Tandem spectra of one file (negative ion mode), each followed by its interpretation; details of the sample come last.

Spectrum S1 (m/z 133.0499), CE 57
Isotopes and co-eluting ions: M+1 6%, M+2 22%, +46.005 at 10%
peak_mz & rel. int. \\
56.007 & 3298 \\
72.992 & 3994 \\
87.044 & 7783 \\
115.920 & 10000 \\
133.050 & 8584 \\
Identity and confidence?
Tentative composition C5H9O4-. Elutes at 80 s.

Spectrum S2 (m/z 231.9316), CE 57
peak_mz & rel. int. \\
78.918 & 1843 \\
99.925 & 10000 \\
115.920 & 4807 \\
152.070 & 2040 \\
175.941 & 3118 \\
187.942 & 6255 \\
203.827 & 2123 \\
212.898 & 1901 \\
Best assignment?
Likely inorganic or metal-containing ion. This scan alone may not settle the call. (p = 0.78). Elutes at 78 s.

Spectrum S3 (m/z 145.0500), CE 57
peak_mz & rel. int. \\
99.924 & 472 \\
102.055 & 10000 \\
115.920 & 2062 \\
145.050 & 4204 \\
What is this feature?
Composition C6H9O4-; not identified further. This scan alone may not settle the call. Much of the strong signal is not assigned to this ion. The spectrum may be mixed. Elutes at 78 s.

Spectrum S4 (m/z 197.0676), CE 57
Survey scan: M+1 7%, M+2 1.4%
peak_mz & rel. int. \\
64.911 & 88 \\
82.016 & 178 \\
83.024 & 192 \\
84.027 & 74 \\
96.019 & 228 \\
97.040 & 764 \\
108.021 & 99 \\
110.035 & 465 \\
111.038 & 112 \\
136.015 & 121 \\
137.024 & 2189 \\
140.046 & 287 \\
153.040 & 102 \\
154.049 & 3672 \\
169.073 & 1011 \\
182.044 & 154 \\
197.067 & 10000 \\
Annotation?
Composition C7H9N4O3-; not identified further. Elutes at 76 s.

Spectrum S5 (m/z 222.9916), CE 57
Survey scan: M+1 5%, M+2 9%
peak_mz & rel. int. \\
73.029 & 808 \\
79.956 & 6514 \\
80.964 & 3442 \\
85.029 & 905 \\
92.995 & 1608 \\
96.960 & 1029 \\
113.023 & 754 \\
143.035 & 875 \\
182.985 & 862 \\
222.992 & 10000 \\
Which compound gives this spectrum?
Likely inorganic or metal-containing ion. (p = 0.80). Elutes at 74 s.

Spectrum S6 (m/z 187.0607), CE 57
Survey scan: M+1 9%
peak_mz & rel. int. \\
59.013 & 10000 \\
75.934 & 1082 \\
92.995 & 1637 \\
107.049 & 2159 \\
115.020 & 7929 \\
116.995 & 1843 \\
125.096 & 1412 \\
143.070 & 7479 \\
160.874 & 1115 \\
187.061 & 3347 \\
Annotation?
Tentative composition C8H11O5-. (p = 0.85). Elutes at 76 s.
Ranked candidates for C8H12O5 [M-H]-: 2-[(2S,5R)-5-(carboxymethyl)oxolan-2-yl]acetic acid, O=C(O)CC1CCC(CC(=O)O)O1, p=0.16; other, p=0.84
Peak assignments: m/z 187.061 C8H11O5- precursor; m/z 143.070 C7H11O3-; m/z 107.049 C7H7O-; m/z 59.013 C2H3O2-

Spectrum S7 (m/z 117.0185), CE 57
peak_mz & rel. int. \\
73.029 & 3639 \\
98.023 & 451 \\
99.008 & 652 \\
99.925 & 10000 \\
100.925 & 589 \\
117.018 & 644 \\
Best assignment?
Composition C4H5O4-; not identified further. May be an in-source fragment. The spectrum may be mixed. Elutes at 77 s.

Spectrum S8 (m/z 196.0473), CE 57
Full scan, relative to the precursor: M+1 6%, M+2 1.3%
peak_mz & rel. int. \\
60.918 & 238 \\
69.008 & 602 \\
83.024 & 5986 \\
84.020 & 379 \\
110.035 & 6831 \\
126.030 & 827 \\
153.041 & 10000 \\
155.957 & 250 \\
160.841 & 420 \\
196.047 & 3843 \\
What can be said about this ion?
Neutral losses: HNCO to 153.041. No confident formula. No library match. Elutes at 77 s.

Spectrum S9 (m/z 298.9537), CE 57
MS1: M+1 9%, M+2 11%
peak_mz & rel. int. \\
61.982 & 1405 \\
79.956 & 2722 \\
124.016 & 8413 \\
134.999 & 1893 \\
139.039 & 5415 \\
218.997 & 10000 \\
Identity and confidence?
Neutral losses: SO3 to 218.997. Candidate ion formulas, none certain: C7H7O9S2- 0.26; C7H9O7P2S- 0.12. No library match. Elutes at 76 s.

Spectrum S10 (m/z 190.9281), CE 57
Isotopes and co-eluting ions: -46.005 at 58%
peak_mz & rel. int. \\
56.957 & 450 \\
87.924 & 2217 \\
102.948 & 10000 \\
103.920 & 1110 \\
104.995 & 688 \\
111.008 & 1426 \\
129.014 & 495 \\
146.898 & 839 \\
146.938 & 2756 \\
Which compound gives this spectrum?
Likely inorganic or metal-containing ion. (p = 0.80). Elutes at 78 s.

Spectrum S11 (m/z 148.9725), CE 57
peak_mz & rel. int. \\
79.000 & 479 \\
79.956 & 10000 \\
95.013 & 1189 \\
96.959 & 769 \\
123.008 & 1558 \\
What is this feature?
Likely inorganic or metal-containing ion. (p = 0.80). Elutes at 77 s.

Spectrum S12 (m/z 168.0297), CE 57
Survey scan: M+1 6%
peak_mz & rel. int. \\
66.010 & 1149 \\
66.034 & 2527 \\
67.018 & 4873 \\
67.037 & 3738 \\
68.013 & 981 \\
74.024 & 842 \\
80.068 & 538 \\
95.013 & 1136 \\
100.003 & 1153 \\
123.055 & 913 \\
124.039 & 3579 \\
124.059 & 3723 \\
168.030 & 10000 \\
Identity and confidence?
[M-H]- of C7H7NO4; best candidate, uncertain: N-(2-furoyl)glycine, O=C(O)CNC(=O)c1ccco1. This scan alone may not settle the call. (p = 0.52). Elutes at 77 s.
Ranked candidates for C7H7NO4 [M-H]-: N-(2-furoyl)glycine, O=C(O)CNC(=O)c1ccco1, p=0.52; 2-(furan-3-carbonylamino)acetic acid, O=C(O)CNC(=O)c1ccoc1, p=0.10; other, p=0.38
Peak assignments: m/z 168.030 C7H6NO4- precursor; m/z 124.039 C6H6NO2-; m/z 100.003 C3H2NO3-; m/z 95.013 C5H3O2-; m/z 68.013 C3H2NO-; m/z 67.018 C4H3O-; m/z 66.034 C4H4N-

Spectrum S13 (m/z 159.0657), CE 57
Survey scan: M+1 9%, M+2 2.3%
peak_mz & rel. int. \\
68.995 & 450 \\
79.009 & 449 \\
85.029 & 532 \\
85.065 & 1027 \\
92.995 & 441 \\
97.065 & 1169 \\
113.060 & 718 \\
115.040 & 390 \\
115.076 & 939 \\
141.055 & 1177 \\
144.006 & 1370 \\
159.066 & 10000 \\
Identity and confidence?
Composition C7H11O4-; not identified further. (p = 0.98). Elutes at 74 s.
Peak assignments: m/z 159.066 C7H11O4- precursor; m/z 141.055 C7H9O3-; m/z 115.076 C6H11O2-; m/z 115.040 C5H7O3-; m/z 113.060 C6H9O2-; m/z 97.065 C6H9O-; m/z 85.065 C5H9O-; m/z 85.029 C4H5O2-

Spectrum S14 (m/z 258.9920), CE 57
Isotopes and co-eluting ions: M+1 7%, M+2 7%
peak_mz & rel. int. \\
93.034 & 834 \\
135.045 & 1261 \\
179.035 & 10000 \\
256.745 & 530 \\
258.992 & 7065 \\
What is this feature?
Ion C9H7O7S-, likely [M-H]- of C9H8O7S; structure open. (p = 0.75). Elutes at 75 s.
Ranked candidates for C9H8O7S [M-H]-: Caffeic acid 4-O-sulfate, O=C(O)C=Cc1ccc(OS(=O)(=O)O)c(O)c1, p=0.06; caffeic acid 3-sulfate, O=C(O)C=Cc1ccc(O)c(OS(=O)(=O)O)c1, p=0.05; 2-hydroxy-3-(4-sulfooxyphenyl)prop-2-enoic acid, O=C(O)C(O)=Cc1ccc(OS(=O)(=O)O)cc1, p=0.03; other, p=0.86
Peak assignments: m/z 258.992 C9H7O7S- precursor; m/z 179.035 C9H7O4-; m/z 135.045 C8H7O2-; m/z 93.034 C6H5O-

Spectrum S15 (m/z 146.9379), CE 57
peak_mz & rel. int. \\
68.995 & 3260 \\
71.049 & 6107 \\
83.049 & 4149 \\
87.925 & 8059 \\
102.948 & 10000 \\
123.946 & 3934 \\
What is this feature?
Reads as iron adduct ion (FeC2H3O4-). This scan alone may not settle the call. (p = 0.94) The spectrum may be mixed. Elutes at 75 s.

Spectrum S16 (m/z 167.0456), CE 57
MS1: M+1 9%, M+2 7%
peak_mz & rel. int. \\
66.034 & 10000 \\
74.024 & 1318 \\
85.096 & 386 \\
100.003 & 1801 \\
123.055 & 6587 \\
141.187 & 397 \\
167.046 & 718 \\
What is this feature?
[M-H]- of C7H8N2O3; best candidate, uncertain: 2-(1H-pyrrole-2-carbonylamino)acetic acid, O=C(O)CNC(=O)c1ccc[nH]1. (p = 0.53). Elutes at 75 s.
Ranked candidates for C7H8N2O3 [M-H]-: 2-(1H-pyrrole-2-carbonylamino)acetic acid, O=C(O)CNC(=O)c1ccc[nH]1, p=0.53; other, p=0.47
Peak assignments: m/z 167.046 C7H7N2O3- precursor; m/z 123.055 C6H7N2O-; m/z 100.003 C3H2NO3-; m/z 74.024 C2H4NO2-; m/z 66.034 C4H4N-

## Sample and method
Acquired on: Thermo Q Exactive HF hybrid Orbitrap
Sample metadata: material: bacterial growth medium; run type: medium control; medium: Brain Heart Infusion; chromatography: HILIC; ACQUITY UPLC BEH Amide (150 x 2.1mm,1.7um)
Project: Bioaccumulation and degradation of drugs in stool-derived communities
